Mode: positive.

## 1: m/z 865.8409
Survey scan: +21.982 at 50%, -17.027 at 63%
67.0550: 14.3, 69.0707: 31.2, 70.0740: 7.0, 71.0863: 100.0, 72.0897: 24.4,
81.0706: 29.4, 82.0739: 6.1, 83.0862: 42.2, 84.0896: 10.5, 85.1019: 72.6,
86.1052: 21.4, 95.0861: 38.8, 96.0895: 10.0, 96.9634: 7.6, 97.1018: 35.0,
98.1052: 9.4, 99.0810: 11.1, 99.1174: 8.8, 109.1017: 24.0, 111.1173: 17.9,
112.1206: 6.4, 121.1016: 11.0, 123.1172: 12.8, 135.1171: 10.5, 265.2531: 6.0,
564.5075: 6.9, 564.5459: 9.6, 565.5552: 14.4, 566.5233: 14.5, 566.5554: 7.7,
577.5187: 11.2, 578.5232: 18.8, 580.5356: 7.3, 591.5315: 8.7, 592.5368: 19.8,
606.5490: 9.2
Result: By mass alone: 111.1173 C8H15+, 109.1017 C8H13+, 99.1174 C7H15+, 99.0810 C6H11O+, 97.1018 C7H13+, 95.0861 C7H11+, 85.1019 C6H13+, 83.0862 C6H11+, 81.0706 C6H9+, 71.0863 C5H11+, 69.0707 C5H9+, 67.0550 C5H7+. No formula scored well. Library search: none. tR 1384 s. CE 27.5.

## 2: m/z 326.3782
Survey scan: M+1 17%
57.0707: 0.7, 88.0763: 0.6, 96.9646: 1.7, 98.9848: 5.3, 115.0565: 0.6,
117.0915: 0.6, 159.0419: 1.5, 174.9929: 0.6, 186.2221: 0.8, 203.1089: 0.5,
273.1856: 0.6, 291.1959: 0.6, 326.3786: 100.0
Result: Ion formula probably C22H48N+. tR 1381 s. CE 27.5.

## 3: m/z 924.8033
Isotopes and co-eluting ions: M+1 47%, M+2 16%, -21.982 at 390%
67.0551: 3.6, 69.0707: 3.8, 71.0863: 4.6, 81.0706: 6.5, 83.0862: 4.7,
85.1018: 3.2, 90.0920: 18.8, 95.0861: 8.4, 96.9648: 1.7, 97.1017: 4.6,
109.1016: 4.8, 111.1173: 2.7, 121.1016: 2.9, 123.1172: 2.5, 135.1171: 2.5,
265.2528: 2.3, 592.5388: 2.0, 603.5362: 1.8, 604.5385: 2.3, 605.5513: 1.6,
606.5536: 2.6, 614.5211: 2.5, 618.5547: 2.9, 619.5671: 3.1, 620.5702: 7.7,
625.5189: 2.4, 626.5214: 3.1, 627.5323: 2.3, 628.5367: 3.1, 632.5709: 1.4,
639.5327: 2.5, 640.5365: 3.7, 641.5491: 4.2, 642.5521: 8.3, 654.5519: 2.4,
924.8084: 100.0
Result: Ion formula probably C59H106NO6+. The call may need more than this one scan. (p = 0.62). tR 1384 s. CE 27.5.
Peaks: 924.8084 C59H106NO6+ precursor; 619.5671 C40H75O4+; 605.5513 C39H73O4+; 603.5362 C39H71O4+; 111.1173 C8H15+; 109.1016 C8H13+; 97.1017 C7H13+; 95.0861 C7H11+; 85.1018 C6H13+; 83.0862 C6H11+; 81.0706 C6H9+; 71.0863 C5H11+; 69.0707 C5H9+; 67.0551 C5H7+

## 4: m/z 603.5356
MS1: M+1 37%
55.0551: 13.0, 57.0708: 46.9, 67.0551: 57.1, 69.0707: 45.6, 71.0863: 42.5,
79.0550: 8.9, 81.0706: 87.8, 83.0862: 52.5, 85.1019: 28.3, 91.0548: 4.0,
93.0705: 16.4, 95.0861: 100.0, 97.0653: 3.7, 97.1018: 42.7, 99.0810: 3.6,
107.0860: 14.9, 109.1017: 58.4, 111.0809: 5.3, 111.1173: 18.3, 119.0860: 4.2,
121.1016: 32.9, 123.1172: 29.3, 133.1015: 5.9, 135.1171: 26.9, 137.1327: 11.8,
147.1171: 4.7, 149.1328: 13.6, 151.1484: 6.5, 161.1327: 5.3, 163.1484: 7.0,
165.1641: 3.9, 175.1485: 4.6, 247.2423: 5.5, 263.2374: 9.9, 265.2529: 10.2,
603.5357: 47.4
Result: Ion formula probably C39H71O4+. (p = 0.81). tR 1383 s. CE 27.5.
Peaks: 603.5357 C39H71O4+ precursor; 265.2529 C18H33O+; 263.2374 C18H31O+; 247.2423 C18H31+; 175.1485 C13H19+; 163.1484 C12H19+; 161.1327 C12H17+; 151.1484 C11H19+; 147.1171 C11H15+; 133.1015 C10H13+; 119.0860 C9H11+; 111.1173 C8H15+; 111.0809 C7H11O+; 109.1017 C8H13+; 107.0860 C8H11+; 97.1018 C7H13+; 95.0861 C7H11+; 93.0705 C7H9+; 85.1019 C6H13+; 83.0862 C6H11+; 81.0706 C6H9+; 79.0550 C6H7+; 71.0863 C5H11+; 69.0707 C5H9+; 67.0551 C5H7+; 57.0708 C4H9+; 55.0551 C4H7+

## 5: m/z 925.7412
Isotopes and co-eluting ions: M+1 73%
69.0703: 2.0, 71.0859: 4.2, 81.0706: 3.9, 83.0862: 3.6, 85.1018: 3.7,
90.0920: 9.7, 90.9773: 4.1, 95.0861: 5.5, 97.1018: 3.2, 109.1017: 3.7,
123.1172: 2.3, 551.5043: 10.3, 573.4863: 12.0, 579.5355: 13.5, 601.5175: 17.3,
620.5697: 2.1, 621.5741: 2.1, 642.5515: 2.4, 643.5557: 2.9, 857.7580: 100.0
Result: By mass alone: 95.0861 C7H11+, 90.0920 C4H12NO+. No formula scored well. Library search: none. tR 1389 s. CE 27.5.

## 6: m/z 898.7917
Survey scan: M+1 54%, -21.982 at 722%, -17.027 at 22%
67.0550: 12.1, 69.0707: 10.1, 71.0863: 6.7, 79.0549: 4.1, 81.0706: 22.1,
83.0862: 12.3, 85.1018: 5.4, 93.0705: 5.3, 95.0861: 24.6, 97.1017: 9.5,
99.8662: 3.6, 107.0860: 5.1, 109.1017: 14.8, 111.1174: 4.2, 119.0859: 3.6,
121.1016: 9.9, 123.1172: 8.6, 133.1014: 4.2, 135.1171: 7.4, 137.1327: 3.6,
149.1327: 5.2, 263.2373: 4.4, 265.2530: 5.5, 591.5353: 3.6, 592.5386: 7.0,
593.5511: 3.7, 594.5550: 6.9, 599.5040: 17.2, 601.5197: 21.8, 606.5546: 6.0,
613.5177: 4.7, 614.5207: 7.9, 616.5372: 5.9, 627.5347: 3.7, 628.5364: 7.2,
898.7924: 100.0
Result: Ion formula probably C56H106NaO6+. tR 1389 s. CE 27.5.

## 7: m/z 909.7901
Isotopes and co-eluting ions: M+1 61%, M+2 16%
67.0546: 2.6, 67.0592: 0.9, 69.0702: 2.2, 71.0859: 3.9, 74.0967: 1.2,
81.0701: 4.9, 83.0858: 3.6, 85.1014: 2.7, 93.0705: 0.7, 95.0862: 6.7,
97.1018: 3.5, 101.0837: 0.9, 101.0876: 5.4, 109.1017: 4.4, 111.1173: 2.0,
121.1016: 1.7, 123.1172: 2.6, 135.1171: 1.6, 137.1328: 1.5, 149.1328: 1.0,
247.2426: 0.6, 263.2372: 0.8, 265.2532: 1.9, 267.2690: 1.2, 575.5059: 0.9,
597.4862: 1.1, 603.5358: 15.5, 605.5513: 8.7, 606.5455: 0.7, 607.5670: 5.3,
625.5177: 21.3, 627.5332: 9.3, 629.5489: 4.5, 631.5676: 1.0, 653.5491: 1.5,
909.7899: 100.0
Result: C57H106NaO6+; most likely C57H106O6 as [M+Na]+. No structure assigned. Likely class: Glycerolipids. (p = 0.87). tR 1385 s. CE 27.5.
Peaks: 909.7899 C57H106NaO6+ precursor; 653.5491 C41H74NaO4+; 629.5489 C39H74NaO4+; 627.5332 C39H72NaO4+; 625.5177 C39H70NaO4+; 597.4862 C37H66NaO4+; 267.2690 C18H35O+; 265.2532 C18H33O+; 111.1173 C8H15+; 109.1017 C8H13+; 97.1018 C7H13+; 95.0862 C7H11+; 85.1014 C6H13+; 83.0858 C6H11+; 81.0701 C6H9+; 71.0859 C5H11+; 69.0702 C5H9+; 67.0546 C5H7+

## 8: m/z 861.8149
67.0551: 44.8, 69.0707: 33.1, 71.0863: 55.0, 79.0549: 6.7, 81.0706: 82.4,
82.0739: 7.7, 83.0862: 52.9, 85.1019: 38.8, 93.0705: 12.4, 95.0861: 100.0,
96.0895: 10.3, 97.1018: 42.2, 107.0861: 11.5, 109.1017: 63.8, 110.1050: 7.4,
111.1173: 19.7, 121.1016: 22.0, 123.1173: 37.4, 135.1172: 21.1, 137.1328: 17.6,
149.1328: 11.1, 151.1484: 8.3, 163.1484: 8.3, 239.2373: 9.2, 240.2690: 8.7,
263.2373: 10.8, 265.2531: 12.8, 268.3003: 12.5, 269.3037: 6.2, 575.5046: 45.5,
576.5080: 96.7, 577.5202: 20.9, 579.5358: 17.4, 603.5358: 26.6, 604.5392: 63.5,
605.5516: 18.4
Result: Ion formula probably C55H106NO5+. The selected precursor is its M+1 isotope peak. (p = 0.52). tR 1383 s. CE 27.5.

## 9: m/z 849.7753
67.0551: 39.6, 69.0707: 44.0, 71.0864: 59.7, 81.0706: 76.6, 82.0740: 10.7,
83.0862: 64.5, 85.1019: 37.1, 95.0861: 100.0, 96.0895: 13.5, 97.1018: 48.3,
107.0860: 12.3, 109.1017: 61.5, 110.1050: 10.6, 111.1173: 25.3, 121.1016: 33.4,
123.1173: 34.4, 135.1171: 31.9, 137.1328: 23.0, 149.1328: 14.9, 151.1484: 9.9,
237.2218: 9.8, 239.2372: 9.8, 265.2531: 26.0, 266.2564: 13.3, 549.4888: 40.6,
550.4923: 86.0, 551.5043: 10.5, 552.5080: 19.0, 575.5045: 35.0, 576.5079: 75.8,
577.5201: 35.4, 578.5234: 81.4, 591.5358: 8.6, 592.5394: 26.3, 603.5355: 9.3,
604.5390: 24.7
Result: Ion formula probably C53H102NO6+. tR 1386 s. CE 27.5.

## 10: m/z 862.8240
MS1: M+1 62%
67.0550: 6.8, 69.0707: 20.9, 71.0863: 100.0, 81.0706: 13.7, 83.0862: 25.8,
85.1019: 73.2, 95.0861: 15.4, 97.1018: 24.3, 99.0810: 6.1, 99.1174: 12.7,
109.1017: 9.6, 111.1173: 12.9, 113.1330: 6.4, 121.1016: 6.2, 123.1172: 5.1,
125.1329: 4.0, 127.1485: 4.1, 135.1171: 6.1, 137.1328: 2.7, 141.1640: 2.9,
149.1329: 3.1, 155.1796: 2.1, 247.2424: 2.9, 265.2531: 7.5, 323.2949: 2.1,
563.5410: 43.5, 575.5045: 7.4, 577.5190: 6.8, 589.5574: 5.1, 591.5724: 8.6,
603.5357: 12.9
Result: Ion formula probably C55H108NO5+. tR 1387 s. CE 27.5.
Peaks: 591.5724 C39H75O3+; 589.5574 C39H73O3+; 563.5410 C37H71O3+; 265.2531 C18H33O+; 127.1485 C9H19+; 113.1330 C8H17+; 111.1173 C8H15+; 109.1017 C8H13+; 99.1174 C7H15+; 99.0810 C6H11O+; 97.1018 C7H13+; 95.0861 C7H11+; 85.1019 C6H13+; 83.0862 C6H11+; 81.0706 C6H9+; 71.0863 C5H11+; 69.0707 C5H9+; 67.0550 C5H7+

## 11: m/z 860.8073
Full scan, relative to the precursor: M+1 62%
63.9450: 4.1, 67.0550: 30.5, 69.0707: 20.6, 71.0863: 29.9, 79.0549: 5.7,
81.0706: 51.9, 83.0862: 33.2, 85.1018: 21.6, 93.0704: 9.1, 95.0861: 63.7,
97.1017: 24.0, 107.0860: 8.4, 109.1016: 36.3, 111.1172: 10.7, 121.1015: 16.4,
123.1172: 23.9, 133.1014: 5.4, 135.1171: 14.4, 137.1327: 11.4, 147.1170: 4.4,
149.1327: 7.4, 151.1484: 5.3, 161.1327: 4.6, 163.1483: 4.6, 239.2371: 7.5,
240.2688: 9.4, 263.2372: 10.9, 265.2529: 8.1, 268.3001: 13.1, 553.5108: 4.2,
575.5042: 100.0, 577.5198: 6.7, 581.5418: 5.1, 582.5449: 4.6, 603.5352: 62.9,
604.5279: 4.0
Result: C55H106NO5+; most likely C55H102O5 as [M+NH4]+. No structure assigned. (p = 0.81). tR 1388 s. CE 27.5.
Peaks: 577.5198 C37H69O4+; 575.5042 C37H67O4+; 240.2688 C16H34N+; 163.1483 C12H19+; 161.1327 C12H17+; 151.1484 C11H19+; 147.1170 C11H15+; 133.1014 C10H13+; 111.1172 C8H15+; 109.1016 C8H13+; 107.0860 C8H11+; 97.1017 C7H13+; 95.0861 C7H11+; 93.0704 C7H9+; 85.1018 C6H13+; 83.0862 C6H11+; 81.0706 C6H9+; 79.0549 C6H7+; 71.0863 C5H11+; 69.0707 C5H9+; 67.0550 C5H7+

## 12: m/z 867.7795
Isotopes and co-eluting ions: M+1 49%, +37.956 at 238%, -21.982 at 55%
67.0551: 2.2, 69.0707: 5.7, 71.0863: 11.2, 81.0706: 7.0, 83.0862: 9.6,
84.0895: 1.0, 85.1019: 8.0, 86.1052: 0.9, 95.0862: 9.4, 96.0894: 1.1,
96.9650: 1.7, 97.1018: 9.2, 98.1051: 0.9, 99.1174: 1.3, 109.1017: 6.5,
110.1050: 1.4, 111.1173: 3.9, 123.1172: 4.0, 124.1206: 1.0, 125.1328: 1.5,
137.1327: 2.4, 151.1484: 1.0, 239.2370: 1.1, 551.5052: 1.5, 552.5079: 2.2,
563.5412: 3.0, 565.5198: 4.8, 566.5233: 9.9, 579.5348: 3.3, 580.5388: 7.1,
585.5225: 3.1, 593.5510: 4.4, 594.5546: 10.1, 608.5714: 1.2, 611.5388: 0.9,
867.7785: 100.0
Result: Ion formula probably C55H104NaO5+. tR 1381 s. CE 27.5.
Peaks: 867.7785 C55H104NaO5+ precursor; 611.5388 C39H72NaO3+; 593.5510 C36H74NaO4+; 585.5225 C37H70NaO3+; 579.5348 C35H72NaO4+; 151.1484 C11H19+; 125.1328 C9H17+; 111.1173 C8H15+; 109.1017 C8H13+; 99.1174 C7H15+; 97.1018 C7H13+; 95.0862 C7H11+; 85.1019 C6H13+; 83.0862 C6H11+; 81.0706 C6H9+; 71.0863 C5H11+; 69.0707 C5H9+; 67.0551 C5H7+

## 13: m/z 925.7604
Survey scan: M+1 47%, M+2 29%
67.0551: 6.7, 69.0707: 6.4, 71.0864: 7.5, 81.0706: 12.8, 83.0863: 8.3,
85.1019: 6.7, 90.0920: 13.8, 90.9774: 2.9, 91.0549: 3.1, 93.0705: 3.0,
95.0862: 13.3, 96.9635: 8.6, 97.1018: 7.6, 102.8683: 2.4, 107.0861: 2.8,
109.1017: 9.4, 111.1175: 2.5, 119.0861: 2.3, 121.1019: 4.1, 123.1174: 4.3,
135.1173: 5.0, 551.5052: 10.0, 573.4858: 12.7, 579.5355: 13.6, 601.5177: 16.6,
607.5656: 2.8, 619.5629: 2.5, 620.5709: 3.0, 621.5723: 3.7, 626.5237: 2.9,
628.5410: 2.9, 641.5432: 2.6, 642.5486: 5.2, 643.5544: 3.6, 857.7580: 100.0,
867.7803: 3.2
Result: The ion is C57H106KO6+. This ion alone may not settle the call. tR 1380 s. CE 27.5.

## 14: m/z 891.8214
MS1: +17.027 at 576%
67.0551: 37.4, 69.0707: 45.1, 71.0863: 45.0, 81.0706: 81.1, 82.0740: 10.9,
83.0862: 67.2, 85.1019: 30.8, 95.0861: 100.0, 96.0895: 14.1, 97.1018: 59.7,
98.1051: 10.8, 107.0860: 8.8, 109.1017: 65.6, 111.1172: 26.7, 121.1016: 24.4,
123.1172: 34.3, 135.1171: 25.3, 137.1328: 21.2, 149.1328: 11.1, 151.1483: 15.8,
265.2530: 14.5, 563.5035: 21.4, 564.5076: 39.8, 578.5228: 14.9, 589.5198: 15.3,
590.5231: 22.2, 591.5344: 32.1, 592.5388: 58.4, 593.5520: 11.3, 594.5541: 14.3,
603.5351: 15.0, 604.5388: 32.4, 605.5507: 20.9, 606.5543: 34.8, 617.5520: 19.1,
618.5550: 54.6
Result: Ion formula probably C56H108NO6+. tR 1376 s. CE 27.5.

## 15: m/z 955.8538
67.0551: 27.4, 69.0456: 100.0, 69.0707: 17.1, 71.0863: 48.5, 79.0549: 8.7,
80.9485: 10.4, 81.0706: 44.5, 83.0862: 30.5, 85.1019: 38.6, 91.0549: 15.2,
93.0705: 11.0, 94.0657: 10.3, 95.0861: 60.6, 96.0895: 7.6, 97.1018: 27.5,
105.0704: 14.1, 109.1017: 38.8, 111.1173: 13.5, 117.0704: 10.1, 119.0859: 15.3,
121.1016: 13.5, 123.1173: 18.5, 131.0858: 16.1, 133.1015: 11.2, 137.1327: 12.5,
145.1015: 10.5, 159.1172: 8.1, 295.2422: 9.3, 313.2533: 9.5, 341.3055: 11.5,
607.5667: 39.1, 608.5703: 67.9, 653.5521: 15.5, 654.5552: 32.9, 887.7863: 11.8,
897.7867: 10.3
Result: The ion is C61H112NO6+. The selected precursor is its M+1 isotope peak. (p = 0.98). tR 1379 s. CE 27.5.

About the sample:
Sample origin: Homo sapiens
Instrument: Thermo Q Exactive Orbitrap
Clinical group: healthy
Material: adipose tissue
Extract: hexane phase (neutral lipids)
Run details: sample source: Abdominal WAT; chromatography: Reversed phase; Thermo Accucore C18 (150 x 2.1mm,2.6um)
Title: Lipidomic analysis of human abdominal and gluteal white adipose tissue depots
